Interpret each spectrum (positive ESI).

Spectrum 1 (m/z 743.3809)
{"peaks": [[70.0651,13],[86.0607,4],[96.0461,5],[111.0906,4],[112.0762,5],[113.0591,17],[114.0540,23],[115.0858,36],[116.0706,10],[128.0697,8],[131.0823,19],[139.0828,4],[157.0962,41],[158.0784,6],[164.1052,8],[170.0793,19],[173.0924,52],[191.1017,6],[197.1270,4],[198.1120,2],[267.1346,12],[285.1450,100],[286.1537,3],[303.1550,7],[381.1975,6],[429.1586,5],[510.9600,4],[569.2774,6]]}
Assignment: Formula candidates: C33H55N6O13+ (score 0.72, explains 94%). Top candidate: [M+H]+ of C33H54N6O13. Under C33H55N6O13+: main product ions: 191.1017 C7H15N2O4+, 173.0924 C7H13N2O3+, 157.0962 C7H13N2O2+, 131.0823 C5H11N2O2+, 128.0697 C6H10NO2+, 116.0706 C5H10NO2+, 115.0858 C5H11N2O+, 114.0540 C5H8NO2+, 113.0591 C6H9O2+, 112.0762 C6H10NO+, 111.0906 C6H11N2+, 86.0607 C4H8NO+, 70.0651 C4H8N+. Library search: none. Eluted at 2.7 min.

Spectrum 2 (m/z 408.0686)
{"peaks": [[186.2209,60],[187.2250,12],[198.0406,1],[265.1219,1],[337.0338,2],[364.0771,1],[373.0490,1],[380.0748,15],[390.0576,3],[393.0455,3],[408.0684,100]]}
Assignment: Ion formula C19H15NNaO8+; adduct and structure open. Another ion of the same compound would help confirm this. Eluted at 2.9 min.

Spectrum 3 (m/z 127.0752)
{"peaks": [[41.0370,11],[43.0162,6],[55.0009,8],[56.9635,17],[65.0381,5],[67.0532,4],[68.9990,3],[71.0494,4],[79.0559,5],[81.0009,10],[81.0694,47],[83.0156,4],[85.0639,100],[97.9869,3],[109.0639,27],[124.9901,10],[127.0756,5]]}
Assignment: C7H11O2+; most likely C7H10O2 as [M+H]+. No structure assigned. This scan alone may not settle the call. Eluted at 2.7 min.
Fragment ions: 65.0381 = C5H5+ loss of C2H6O2; 67.0532 = C5H7+ loss of C2H4O2; 71.0494 = C4H7O+ loss of C3H4O; 81.0694 = C6H9+ loss of CH2O2; 85.0639 = C5H9O+ loss of C2H2O; 109.0639 = C7H9O+ loss of H2O; 127.0756 = C7H11O2+ (precursor)

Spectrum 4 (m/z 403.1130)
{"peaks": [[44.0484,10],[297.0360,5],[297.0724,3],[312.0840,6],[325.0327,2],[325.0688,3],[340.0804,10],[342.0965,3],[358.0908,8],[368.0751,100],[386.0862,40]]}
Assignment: C19H19N2O8+; most likely C19H18N2O8 as [M+H]+. No structure assigned. Eluted at 2.9 min.
Fragment ions: 44.0484 = C2H6N+; 297.0360 = C11H9N2O8+; 340.0804 = C18H14NO6+ loss of CH5NO2; 358.0908 = C18H16NO7+ loss of CH3NO; 368.0751 = C19H14NO7+ loss of H2O + NH3; 386.0862 = C19H16NO8+ loss of NH3

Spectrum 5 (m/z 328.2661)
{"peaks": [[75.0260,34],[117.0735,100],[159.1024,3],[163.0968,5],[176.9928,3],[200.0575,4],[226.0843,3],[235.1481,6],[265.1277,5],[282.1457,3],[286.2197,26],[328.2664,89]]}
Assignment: Losses from the precursor: C3H6 to 286.2197. Formula candidates: C19H38NOS+ (score 0.21, explains 49%). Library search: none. Eluted at 2.7 min.

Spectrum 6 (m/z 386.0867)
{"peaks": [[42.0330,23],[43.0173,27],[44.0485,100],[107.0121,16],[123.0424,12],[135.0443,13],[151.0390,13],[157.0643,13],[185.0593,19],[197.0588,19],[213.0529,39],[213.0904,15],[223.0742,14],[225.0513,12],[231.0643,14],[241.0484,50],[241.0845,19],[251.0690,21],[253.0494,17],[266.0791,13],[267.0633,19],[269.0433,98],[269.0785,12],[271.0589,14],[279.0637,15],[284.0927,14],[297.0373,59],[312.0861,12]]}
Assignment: Likely metal adduct ion. Eluted at 2.9 min.

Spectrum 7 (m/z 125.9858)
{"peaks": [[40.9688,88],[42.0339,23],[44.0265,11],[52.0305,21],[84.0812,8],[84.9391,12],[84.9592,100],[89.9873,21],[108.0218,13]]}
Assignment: Likely inorganic or metal-containing ion. This scan alone may not settle the call. Eluted at 2.5 min.

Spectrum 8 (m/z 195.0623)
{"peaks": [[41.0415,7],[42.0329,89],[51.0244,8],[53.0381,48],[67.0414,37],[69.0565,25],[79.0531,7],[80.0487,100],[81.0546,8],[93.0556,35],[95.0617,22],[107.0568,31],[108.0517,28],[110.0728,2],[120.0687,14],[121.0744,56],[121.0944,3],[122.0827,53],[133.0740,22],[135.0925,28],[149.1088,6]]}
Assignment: Ion formula C8H12NaO4+; adduct and structure open. Another ion of the same compound would help confirm this. Some main peaks are unassigned, so the spectrum may be mixed. Eluted at 2.7 min.

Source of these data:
Sample origin: Penicillium atrosanguineum
Acquired on: 6545 Q-TOF LC/MS
Preparation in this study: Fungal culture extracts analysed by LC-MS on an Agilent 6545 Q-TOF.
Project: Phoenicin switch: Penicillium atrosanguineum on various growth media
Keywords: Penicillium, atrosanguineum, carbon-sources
